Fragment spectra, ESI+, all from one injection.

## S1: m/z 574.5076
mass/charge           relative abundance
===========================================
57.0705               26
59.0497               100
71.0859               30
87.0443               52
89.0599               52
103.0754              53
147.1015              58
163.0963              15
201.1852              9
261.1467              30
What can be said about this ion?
By mass alone: 89.0599 C4H9O2+, 87.0443 C4H7O2+, 71.0859 C5H11+, 59.0497 C3H7O+, 57.0705 C4H9+. Possible markers: 89.0599 (polyethylene glycol unit). No formula scored well. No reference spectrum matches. It comes off at 7.1 min.

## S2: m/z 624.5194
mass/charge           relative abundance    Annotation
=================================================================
125.0962              23
151.1120              27                    C10H15O+
153.0912              36                    C9H13O2+
165.0914              31                    C10H13O2+
167.1069              42                    C10H15O2+
183.1018              100                   C10H15O3+
195.1018              70                    C11H15O3+
213.1123              26                    C11H17O4+
277.1797              44                    C17H25O3+
295.1902              50                    C17H27O4+
Best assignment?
Ion formula probably C37H70NO6+. It comes off at 7.1 min.

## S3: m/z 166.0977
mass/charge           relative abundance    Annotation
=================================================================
83.0607               14                    C4H7N2+
85.0650               4
107.0606              7                     C6H7N2+
122.0714              47                    C6H8N3+
123.0748              3
124.0871              100                   C6H10N3+
125.0823              73
125.9725              4
148.0870              8                     C8H10N3+
166.0976              32                    C8H12N3O+ precursor
Annotation?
Ion C8H12N3O+, likely [M+H]+ of C8H11N3O; structure open. It comes off at 7.1 min.
Possible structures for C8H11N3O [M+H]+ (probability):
  N-[(2-methylpyrimidin-4-yl)methyl]acetamide, CC(=O)NCc1ccnc(C)n1: 0.05
  CC(=O)Cc1cnc(C)nc1N (in silico): 0.05
  Cc1ncc(CCC=O)c(N)n1 (in silico): 0.03
  something else: 0.87

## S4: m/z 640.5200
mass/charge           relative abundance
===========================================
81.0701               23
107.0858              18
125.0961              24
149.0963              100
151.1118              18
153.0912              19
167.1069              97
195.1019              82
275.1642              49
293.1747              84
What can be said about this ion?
By mass alone: 107.0858 C8H11+, 81.0701 C6H9+. No formula scored well. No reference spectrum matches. It comes off at 7.1 min.

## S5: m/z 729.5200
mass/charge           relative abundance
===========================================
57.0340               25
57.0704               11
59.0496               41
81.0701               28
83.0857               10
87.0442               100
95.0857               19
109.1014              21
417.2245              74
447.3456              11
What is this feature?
By mass alone: 109.1014 C8H13+, 95.0857 C7H11+, 87.0442 C4H7O2+, 83.0857 C6H11+, 81.0701 C6H9+, 59.0496 C3H7O+, 57.0704 C4H9+, 57.0340 C3H5O+. Ranked ion formulas (unconfirmed): C39H74N2O8P+ (100% of fragment height). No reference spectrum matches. It comes off at 7.1 min.

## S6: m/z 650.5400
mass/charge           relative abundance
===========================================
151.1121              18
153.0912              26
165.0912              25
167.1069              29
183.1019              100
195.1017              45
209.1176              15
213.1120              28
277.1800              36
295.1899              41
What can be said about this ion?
By mass alone: 151.1121 C10H15O+. No formula scored well. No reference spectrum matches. It comes off at 7.1 min.

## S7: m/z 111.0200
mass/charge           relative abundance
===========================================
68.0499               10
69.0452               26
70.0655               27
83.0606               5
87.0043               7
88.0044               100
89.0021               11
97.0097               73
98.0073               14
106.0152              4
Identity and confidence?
No formula scored well. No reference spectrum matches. It comes off at 7.1 min.

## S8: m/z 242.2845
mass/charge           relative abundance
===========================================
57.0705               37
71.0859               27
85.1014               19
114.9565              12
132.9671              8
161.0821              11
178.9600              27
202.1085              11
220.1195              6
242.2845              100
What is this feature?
Composition C16H36N+; not identified further. It comes off at 7.1 min.

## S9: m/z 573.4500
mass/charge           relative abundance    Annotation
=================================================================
70.0655               7
159.1169              3
193.1228              3
195.1380              3
233.1151              100                   C12H18NaO3+
234.1191              6
261.1462              18                    C14H22NaO3+
573.4489              39                    C34H62NaO5+ precursor
Which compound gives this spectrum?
Ion formula probably C34H62NaO5+. This ion alone may not settle the call. It comes off at 7.1 min.

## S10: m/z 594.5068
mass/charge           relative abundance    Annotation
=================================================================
99.0440               26                    C5H7O2+
133.1010              15
142.9387              42
175.1122              16                    C12H15O+
211.1328              26                    C12H19O3+
264.2686              47                    C18H34N+
309.3264              25
310.3090              100                   C20H40NO+
311.3126              27
327.3369              22
What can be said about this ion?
Ion formula probably C36H68NO5+. A better scan would help confirm this. It comes off at 7.2 min.

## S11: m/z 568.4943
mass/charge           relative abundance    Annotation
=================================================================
85.0650               32                    C5H9O+
99.0442               100                   C5H7O2+
101.0598              41                    C5H9O2+
113.0598              35                    C6H9O2+
129.0547              18                    C6H9O3+
133.1013              49
147.1170              21                    C11H15+
175.1120              57                    C12H15O+
193.1225              84                    C12H17O2+
211.1331              94                    C12H19O3+
What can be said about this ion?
Composition C34H66NO5+; not identified further. Class: Carboxylic acids and derivatives. A better scan would help confirm this. It comes off at 7.2 min.

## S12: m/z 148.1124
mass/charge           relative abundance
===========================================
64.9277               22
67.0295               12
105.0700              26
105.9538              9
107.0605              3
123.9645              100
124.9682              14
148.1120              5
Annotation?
Composition C10H14N+; not identified further. A better scan would help confirm this. Some main peaks are unassigned, so the spectrum may be mixed. It comes off at 7.2 min.

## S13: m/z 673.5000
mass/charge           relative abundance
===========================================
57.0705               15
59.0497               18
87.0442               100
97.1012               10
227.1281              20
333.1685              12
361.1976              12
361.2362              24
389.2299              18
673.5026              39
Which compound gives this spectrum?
By mass alone: 97.1012 C7H13+, 87.0442 C4H7O2+, 59.0497 C3H7O+, 57.0705 C4H9+. Ranked ion formulas (unconfirmed): C39H70NaO7+ (97% of fragment height). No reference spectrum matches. It comes off at 7.2 min.

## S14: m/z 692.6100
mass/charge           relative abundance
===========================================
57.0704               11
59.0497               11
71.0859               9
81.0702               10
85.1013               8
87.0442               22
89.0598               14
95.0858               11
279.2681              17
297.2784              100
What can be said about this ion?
By mass alone: 95.0858 C7H11+, 89.0598 C4H9O2+, 87.0442 C4H7O2+, 85.1013 C6H13+, 81.0702 C6H9+, 71.0859 C5H11+, 59.0497 C3H7O+, 57.0704 C4H9+. Ranked ion formulas (unconfirmed): C43H83NO3P+ (96% of fragment height). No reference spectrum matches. It comes off at 7.2 min.

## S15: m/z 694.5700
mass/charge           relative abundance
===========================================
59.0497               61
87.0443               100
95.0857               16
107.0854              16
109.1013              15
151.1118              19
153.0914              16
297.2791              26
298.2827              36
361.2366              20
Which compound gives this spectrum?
By mass alone: 109.1013 C8H13+, 107.0854 C8H11+, 95.0857 C7H11+, 87.0443 C4H7O2+, 59.0497 C3H7O+. No formula scored well. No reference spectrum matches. It comes off at 7.2 min.

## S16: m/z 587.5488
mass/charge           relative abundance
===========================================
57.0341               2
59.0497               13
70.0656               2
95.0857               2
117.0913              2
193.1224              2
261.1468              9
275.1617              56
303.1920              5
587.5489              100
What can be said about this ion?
Ion formula probably C36H72N2NaO2+. This ion alone may not settle the call. It comes off at 7.2 min.

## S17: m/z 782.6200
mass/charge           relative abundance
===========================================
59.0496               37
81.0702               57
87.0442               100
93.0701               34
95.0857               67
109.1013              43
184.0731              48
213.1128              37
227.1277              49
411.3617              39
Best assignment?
By mass alone: 109.1013 C8H13+, 95.0857 C7H11+, 93.0701 C7H9+, 87.0442 C4H7O2+, 81.0702 C6H9+, 59.0496 C3H7O+. No formula scored well. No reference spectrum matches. It comes off at 7.2 min.

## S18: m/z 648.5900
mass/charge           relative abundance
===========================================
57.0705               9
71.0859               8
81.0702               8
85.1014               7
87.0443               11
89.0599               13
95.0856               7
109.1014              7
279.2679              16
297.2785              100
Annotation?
By mass alone: 109.1014 C8H13+, 95.0856 C7H11+, 89.0599 C4H9O2+, 87.0443 C4H7O2+, 85.1014 C6H13+, 81.0702 C6H9+, 71.0859 C5H11+, 57.0705 C4H9+. Ranked ion formulas (unconfirmed): C41H78NO4+ (96% of fragment height). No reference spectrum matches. It comes off at 7.2 min.

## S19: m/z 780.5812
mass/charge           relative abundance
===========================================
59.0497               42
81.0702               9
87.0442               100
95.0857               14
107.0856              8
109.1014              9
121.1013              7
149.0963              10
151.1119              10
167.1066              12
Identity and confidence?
By mass alone: 151.1119 C10H15O+, 109.1014 C8H13+, 107.0856 C8H11+, 95.0857 C7H11+, 87.0442 C4H7O2+, 81.0702 C6H9+, 59.0497 C3H7O+. No formula scored well. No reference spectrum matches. It comes off at 7.2 min.

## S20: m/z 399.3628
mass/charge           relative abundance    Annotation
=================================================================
73.0287               15
95.0858               19                    C7H11+
97.0649               62                    C6H9O+
109.0649              61                    C7H9O+
109.1014              18                    C8H13+
135.1169              13                    C10H15+
163.1487              13                    C12H19+
177.1275              14                    C12H17O+
381.3507              14                    C28H45+
399.3627              100                   C28H47O+ precursor
Identity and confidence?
Tentatively campest-4-en-3-one, CC(C)C(C)CCC(C)C1CCC2C3CCC4=CC(=O)CCC4(C)C3CCC12C (C28H46O, [M+H]+). Class: Steroids and steroid derivatives. It comes off at 7.2 min.
Possible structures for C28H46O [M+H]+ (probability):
  campest-4-en-3-one, CC(C)C(C)CCC(C)C1CCC2C3CCC4=CC(=O)CCC4(C)C3CCC12C: 0.67
  CCC(C)CCCC(C)C1CCC2C3CCC4=CC(=O)CCC4(C)C3CCC12C: 0.03
  something else: 0.30

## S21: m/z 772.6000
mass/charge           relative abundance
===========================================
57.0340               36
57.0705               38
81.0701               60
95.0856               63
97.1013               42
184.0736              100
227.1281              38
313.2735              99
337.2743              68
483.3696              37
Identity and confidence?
By mass alone: 97.1013 C7H13+, 95.0856 C7H11+, 81.0701 C6H9+, 57.0705 C4H9+, 57.0340 C3H5O+. No formula scored well. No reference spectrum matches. It comes off at 7.2 min.

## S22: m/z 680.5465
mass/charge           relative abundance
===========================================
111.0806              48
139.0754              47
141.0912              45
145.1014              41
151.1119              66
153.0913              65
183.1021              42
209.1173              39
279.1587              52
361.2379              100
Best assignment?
Ranked ion formulas (unconfirmed): C40H74NO7+ (100% of fragment height). If right, neutral C40H73NO7, [M+H]+. If C40H74NO7+: assigned ions: 361.2379 C22H33O4+, 279.1587 C16H23O4+, 209.1173 C12H17O3+, 183.1021 C10H15O3+, 153.0913 C9H13O2+, 151.1119 C10H15O+, 145.1014 C11H13+, 141.0912 C8H13O2+, 139.0754 C8H11O2+, 111.0806 C7H11O+. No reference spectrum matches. It comes off at 7.2 min.

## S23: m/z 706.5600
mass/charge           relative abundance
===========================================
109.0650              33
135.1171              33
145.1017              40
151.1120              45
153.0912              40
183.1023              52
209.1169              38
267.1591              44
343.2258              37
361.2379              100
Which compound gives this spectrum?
Ranked ion formulas (unconfirmed): C42H76NO7+ (100% of fragment height). If right, neutral C42H75NO7, [M+H]+. If C42H76NO7+: fragment formulas: 361.2379 C22H33O4+, 343.2258 C22H31O3+, 267.1591 C15H23O4+, 209.1169 C12H17O3+, 183.1023 C10H15O3+, 153.0912 C9H13O2+, 151.1120 C10H15O+, 145.1017 C11H13+, 135.1171 C10H15+, 109.0650 C7H9O+. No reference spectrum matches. It comes off at 7.2 min.

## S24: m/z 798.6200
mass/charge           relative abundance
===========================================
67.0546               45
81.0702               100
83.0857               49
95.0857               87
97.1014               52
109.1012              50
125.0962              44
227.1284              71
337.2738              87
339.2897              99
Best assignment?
By mass alone: 109.1012 C8H13+, 97.1014 C7H13+, 95.0857 C7H11+, 83.0857 C6H11+, 81.0702 C6H9+, 67.0546 C5H7+. No formula scored well. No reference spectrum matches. It comes off at 7.2 min.

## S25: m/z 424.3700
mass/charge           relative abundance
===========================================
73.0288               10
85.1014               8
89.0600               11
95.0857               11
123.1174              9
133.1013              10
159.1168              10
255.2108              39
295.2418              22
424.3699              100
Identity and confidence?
By mass alone: 159.1168 C12H15+, 123.1174 C9H15+, 95.0857 C7H11+, 89.0600 C4H9O2+, 85.1014 C6H13+, 73.0288 C3H5O2+. Possible markers: 89.0600 (polyethylene glycol unit). No formula scored well. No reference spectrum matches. It comes off at 7.3 min.

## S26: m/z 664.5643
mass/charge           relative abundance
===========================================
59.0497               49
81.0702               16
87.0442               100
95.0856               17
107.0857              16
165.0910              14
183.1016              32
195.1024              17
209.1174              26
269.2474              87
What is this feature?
Ranked ion formulas (unconfirmed): C44H74NO3+ (100% of fragment height). If C44H74NO3+: fragments: 269.2474 C17H33O2+, 209.1174 C12H17O3+, 195.1024 C11H15O3+, 183.1016 C10H15O3+, 165.0910 C10H13O2+, 107.0857 C8H11+, 95.0856 C7H11+, 87.0442 C4H7O2+, 81.0702 C6H9+, 59.0497 C3H7O+. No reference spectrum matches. It comes off at 7.3 min.

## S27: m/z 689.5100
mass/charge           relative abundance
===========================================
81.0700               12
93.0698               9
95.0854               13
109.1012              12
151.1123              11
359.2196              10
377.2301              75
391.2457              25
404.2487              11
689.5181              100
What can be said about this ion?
By mass alone: 151.1123 C10H15O+, 109.1012 C8H13+, 95.0854 C7H11+, 93.0698 C7H9+, 81.0700 C6H9+. Ranked ion formulas (unconfirmed): C40H69N2O7+ (83% of fragment height). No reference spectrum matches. It comes off at 7.3 min.

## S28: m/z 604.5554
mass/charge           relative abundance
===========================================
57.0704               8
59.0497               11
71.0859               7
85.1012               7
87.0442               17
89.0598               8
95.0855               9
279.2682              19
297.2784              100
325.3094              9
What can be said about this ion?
By mass alone: 95.0855 C7H11+, 89.0598 C4H9O2+, 87.0442 C4H7O2+, 85.1012 C6H13+, 71.0859 C5H11+, 59.0497 C3H7O+, 57.0704 C4H9+. No formula scored well. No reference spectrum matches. It comes off at 7.3 min.

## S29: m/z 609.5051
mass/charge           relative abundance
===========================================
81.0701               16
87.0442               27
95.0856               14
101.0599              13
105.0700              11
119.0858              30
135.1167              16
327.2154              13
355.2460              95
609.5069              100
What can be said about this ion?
By mass alone: 135.1167 C10H15+, 119.0858 C9H11+, 105.0700 C8H9+, 101.0599 C5H9O2+, 95.0856 C7H11+, 87.0442 C4H7O2+, 81.0701 C6H9+. No formula scored well. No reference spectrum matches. It comes off at 7.3 min.

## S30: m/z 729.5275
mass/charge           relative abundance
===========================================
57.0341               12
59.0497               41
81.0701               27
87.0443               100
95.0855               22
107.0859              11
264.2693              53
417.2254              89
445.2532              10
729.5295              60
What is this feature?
By mass alone: 107.0859 C8H11+, 95.0855 C7H11+, 87.0443 C4H7O2+, 81.0701 C6H9+, 59.0497 C3H7O+, 57.0341 C3H5O+. No formula scored well. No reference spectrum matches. It comes off at 7.3 min.

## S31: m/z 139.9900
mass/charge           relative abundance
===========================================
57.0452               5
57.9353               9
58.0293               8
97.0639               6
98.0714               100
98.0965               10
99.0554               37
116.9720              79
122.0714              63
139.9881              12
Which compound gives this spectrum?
No formula scored well. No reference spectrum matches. It comes off at 7.3 min.

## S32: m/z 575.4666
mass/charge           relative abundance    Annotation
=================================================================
71.0859               2
81.0702               2
235.1304              7                     C12H20NaO3+
263.1617              39                    C14H24NaO3+
291.1926              100                   C16H28NaO3+
292.1948              5
319.1920              2
575.4644              43                    C34H64NaO5+ precursor
Identity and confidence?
Ion formula probably C34H64NaO5+. This ion alone may not settle the call. It comes off at 7.3 min.

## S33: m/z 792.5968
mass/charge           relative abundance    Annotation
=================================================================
57.0705               11                    C4H9+
81.0702               11                    C6H9+
95.0858               19                    C7H11+
99.0442               19                    C5H7O2+
109.0650              11                    C7H9O+
109.1014              20                    C8H13+
133.1015              11
135.1172              19                    C10H15+
151.1119              23                    C10H15O+
792.5960              100                   C44H83NNaO9+ precursor
Identity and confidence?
Likely the lipid HexCer 38:2;O3 (C44H83NO9, [M+Na]+). This ion alone may not settle the call. It comes off at 7.3 min.

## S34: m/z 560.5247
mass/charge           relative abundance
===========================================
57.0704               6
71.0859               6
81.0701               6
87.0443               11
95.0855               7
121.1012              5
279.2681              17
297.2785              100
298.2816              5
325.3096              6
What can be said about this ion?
Ranked ion formulas (unconfirmed): C33H70NO5+ (91% of fragment height). If right, neutral C33H66O5, [M+NH4]+. If C33H70NO5+: peaks explained: 297.2785 C19H37O2+, 279.2681 C19H35O+, 95.0855 C7H11+, 87.0443 C4H7O2+, 81.0701 C6H9+, 71.0859 C5H11+, 57.0704 C4H9+. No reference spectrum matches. It comes off at 7.3 min.

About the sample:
Organism: Homo sapiens
Instrument: Q Exactive
Material: oral cavity
Extract: ethanol-water (9:1)
Clinical group: healthy
Method: C18 positive ESI, Q Exactive
Data set: Amerindians UrbanizationGradient
Tags: feces, urine, skin, urban
MassIVE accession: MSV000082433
